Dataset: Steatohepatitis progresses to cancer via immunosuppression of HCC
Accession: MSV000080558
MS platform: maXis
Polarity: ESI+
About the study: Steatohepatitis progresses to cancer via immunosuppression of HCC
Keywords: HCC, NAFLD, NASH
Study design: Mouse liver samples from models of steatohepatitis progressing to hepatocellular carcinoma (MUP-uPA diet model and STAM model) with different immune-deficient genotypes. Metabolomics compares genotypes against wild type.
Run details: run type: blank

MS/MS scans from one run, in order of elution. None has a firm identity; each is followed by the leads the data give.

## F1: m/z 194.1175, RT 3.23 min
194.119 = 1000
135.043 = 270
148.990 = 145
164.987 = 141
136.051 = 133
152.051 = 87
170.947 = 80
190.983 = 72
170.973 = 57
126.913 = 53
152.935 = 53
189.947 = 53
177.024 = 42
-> Best ion formula, uncertain: C11H16NO2+.

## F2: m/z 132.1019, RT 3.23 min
86.095 = 1000 C5H12N+ (CH2O2 lost)
132.101 = 637 C6H14NO2+ precursor
122.020 = 99
113.963 = 86
112.026 = 63
111.022 = 57
115.963 = 55
108.913 = 25
-> [M+H]+ of C6H13NO2; a weak lead is Leucine, CC(C)CC(N)C(=O)O or something close to it. (p = 0.59).
Possible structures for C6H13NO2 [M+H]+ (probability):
Leucine, CC(C)CC(N)C(=O)O 0.59
Isoleucine, CCC(C)C(N)C(=O)O 0.06
not listed 0.35

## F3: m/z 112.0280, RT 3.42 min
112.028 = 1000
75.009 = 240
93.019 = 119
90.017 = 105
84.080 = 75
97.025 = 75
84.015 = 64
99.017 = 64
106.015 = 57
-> No formula scored well. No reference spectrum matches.

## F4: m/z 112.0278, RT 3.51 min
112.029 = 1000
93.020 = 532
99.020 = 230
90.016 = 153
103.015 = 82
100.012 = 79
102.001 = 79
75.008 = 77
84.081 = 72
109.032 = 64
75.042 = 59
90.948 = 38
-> No formula scored well. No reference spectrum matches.

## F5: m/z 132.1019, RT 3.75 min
132.103 = 1000 C6H14NO2+ precursor
86.096 = 838 C5H12N+ (CH2O2 lost)
112.026 = 226
78.997 = 68
113.940 = 52
122.022 = 47
87.098 = 42
124.028 = 40
113.869 = 38
-> Likely formula C6H13NO2 ([M+H]+, ion C6H14NO2+). A better scan would help confirm this. (p = 0.91).
Possible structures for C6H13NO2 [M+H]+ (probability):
Isoleucine, CCC(C)C(N)C(=O)O 0.11
Leucine, CC(C)CC(N)C(=O)O 0.05
not listed 0.84

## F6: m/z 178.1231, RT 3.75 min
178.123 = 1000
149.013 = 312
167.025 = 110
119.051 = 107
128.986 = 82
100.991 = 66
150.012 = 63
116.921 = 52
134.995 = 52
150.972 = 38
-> Best ion formula, uncertain: C11H16NO+. A better scan would help confirm this.

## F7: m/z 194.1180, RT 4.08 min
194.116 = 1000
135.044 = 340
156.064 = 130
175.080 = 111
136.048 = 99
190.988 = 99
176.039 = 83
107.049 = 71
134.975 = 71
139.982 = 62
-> Best ion formula, uncertain: C11H16NO2+.

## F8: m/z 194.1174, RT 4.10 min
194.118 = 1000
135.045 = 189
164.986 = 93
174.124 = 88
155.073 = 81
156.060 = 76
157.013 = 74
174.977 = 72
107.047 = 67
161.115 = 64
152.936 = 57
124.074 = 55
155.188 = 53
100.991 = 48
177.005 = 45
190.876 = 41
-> Best ion formula, uncertain: C11H16NO2+.

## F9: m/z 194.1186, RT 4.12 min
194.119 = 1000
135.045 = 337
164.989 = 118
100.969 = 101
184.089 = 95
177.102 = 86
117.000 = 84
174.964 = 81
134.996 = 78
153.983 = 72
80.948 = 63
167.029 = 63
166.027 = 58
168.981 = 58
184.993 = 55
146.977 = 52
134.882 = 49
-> Best ion formula, uncertain: C11H16NO2+. A better scan would help confirm this.

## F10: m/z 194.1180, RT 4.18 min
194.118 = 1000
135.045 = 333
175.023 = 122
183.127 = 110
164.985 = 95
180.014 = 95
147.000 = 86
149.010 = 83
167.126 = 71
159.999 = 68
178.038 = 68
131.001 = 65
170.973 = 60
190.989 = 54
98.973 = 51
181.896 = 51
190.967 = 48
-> Best ion formula, uncertain: C11H16NO2+. A better scan would help confirm this.

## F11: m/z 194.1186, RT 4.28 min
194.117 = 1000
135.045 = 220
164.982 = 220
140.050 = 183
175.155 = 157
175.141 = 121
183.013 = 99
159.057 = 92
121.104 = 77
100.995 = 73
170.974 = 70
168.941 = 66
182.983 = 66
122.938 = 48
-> Best ion formula, uncertain: C11H16NO2+. A better scan would help confirm this.

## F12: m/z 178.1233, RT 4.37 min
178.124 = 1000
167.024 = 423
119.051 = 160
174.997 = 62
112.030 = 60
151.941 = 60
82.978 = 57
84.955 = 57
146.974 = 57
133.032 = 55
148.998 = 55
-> Ion formula C11H16NO+; adduct and structure open. A better scan would help confirm this.

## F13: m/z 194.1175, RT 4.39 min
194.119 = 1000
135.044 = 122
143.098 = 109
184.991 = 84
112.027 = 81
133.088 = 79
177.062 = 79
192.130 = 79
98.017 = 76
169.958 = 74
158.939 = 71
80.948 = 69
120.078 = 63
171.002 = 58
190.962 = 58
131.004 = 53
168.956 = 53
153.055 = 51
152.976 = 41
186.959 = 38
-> Best ion formula, uncertain: C11H16NO2+.

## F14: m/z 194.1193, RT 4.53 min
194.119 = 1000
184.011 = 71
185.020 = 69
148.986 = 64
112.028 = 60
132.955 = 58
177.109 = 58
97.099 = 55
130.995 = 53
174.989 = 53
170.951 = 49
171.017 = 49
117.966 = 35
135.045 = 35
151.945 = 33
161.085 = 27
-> Best ion formula, uncertain: C11H16NO2+. A better scan would help confirm this.

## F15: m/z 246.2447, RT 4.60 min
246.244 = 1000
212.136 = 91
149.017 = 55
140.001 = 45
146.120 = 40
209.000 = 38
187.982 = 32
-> Ion formula C14H32NO2+; adduct and structure open. A better scan would help confirm this.

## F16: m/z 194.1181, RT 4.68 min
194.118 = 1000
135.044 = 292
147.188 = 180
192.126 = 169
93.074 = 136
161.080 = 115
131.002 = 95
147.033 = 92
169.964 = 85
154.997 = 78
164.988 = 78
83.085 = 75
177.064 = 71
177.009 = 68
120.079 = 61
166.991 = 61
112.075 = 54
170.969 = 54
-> Ion formula C11H16NO2+; adduct and structure open. A better scan would help confirm this.
